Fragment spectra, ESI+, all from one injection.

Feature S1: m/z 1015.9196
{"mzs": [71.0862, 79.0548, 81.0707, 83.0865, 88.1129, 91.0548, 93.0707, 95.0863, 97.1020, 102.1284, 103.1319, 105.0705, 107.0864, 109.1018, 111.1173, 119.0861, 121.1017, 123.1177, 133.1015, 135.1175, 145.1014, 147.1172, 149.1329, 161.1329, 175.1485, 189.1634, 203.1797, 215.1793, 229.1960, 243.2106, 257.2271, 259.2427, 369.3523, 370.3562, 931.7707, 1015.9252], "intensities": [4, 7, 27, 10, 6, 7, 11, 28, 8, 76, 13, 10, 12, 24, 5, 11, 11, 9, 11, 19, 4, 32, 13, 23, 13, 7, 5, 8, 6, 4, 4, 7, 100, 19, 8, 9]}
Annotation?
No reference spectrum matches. No formula scored well. Low-mass fragments fit 135.1175 C10H15+, 123.1177 C9H15+, 121.1017 C9H13+, 119.0861 C9H11+, 111.1173 C8H15+, 109.1018 C8H13+, 107.0864 C8H11+, 105.0705 C8H9+, 102.1284 C6H16N+, 97.1020 C7H13+, 95.0863 C7H11+, 93.0707 C7H9+, 91.0548 C7H7+, 88.1129 C5H14N+, 83.0865 C6H11+, 81.0707 C6H9+, 79.0548 C6H7+. Retention time: 16.7 min.

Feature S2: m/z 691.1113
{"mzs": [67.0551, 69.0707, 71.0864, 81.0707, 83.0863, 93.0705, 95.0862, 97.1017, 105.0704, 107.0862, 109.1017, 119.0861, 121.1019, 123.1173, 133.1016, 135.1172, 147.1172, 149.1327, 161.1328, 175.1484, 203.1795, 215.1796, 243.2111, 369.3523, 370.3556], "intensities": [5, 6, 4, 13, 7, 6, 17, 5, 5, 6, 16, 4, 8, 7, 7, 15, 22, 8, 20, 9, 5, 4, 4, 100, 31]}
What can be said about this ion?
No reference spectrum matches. No formula scored well. Low-mass fragments fit 135.1172 C10H15+, 133.1016 C10H13+, 123.1173 C9H15+, 121.1019 C9H13+, 109.1017 C8H13+, 107.0862 C8H11+, 97.1017 C7H13+, 95.0862 C7H11+, 93.0705 C7H9+, 83.0863 C6H11+, 81.0707 C6H9+, 69.0707 C5H9+. Retention time: 16.7 min.

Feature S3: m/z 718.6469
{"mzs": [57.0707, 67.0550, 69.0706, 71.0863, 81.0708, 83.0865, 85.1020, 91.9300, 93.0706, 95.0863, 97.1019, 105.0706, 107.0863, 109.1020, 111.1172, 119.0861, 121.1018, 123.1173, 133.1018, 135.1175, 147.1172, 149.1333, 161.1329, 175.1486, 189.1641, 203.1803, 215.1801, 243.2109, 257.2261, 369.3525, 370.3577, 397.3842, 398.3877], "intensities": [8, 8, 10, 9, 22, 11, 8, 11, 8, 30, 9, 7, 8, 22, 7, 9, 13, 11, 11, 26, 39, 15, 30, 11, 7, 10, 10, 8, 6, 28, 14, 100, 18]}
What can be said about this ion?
[M+NH4]+ of C49H80O2; probably SE 29:1/20:4, CCC=CCC=CCC=CCC=CCCCCCCC(=O)OC1CCC2(C)C(=CCC3C2CCC2(C)C(C(C)CCC(CC)C(C)C)CCC32)C1 or a near isomer. Class: Steroids and steroid derivatives. (p = 0.80). Retention time: 16.9 min.
Peaks:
  57.0707: C4H9+
  67.0550: C5H7+
  69.0706: C5H9+
  71.0863: C5H11+
  81.0708: C6H9+
  83.0865: C6H11+
  85.1020: C6H13+
  93.0706: C7H9+
  95.0863: C7H11+
  97.1019: C7H13+
  105.0706: C8H9+
  107.0863: C8H11+
  109.1020: C8H13+
  111.1172: C8H15+
  119.0861: C9H11+
  121.1018: C9H13+
  123.1173: C9H15+
  133.1018: C10H13+
  135.1175: C10H15+
  147.1172: C11H15+
  149.1333: C11H17+
  161.1329: C12H17+
  175.1486: C13H19+
  189.1641: C14H21+
  203.1803: C15H23+
  215.1801: C16H23+
  243.2109: C18H27+
  257.2261: C19H29+
  369.3525: C27H45+
  397.3842: C29H49+
Possible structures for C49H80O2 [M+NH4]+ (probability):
  SE 29:1/20:4, CCC=CCC=CCC=CCC=CCCCCCCC(=O)OC1CCC2(C)C(=CCC3C2CCC2(C)C(C(C)CCC(CC)C(C)C)CCC32)C1 (0.44)
  CCCCCC=CC=CC=CC=CCCCCCCCC(=O)OC1CCC2(C)C(=CCC3C2CCC2(C)C(C(C)CCC(C)C(C)C)CCC32)C1 (0.06)
  CCCCCCCCCC=CC=CC=CC=CC=CC(=O)OCCC(CCC(C)C1CCC2C3CCC4CCCCC4(C)C3CCC12C)C(C)C (0.03)
  something else (0.47)

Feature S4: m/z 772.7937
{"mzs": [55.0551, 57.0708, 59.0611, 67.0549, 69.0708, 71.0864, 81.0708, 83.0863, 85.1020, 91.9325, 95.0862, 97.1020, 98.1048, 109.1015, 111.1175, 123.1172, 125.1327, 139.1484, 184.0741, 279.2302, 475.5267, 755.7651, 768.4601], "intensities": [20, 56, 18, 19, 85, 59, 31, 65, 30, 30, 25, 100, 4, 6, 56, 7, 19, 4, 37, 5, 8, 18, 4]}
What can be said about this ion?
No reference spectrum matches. No formula scored well. Low-mass fragments fit 125.1327 C9H17+, 123.1172 C9H15+, 111.1175 C8H15+, 109.1015 C8H13+, 97.1020 C7H13+, 95.0862 C7H11+, 85.1020 C6H13+, 83.0863 C6H11+, 81.0708 C6H9+, 71.0864 C5H11+, 69.0708 C5H9+, 67.0549 C5H7+, 59.0611 C2H7N2+, 57.0708 C4H9+, 55.0551 C4H7+. Retention time: 18.1 min.

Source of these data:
Organism: Homo sapiens
Mass spectrometer: Q-Exactive
Preparation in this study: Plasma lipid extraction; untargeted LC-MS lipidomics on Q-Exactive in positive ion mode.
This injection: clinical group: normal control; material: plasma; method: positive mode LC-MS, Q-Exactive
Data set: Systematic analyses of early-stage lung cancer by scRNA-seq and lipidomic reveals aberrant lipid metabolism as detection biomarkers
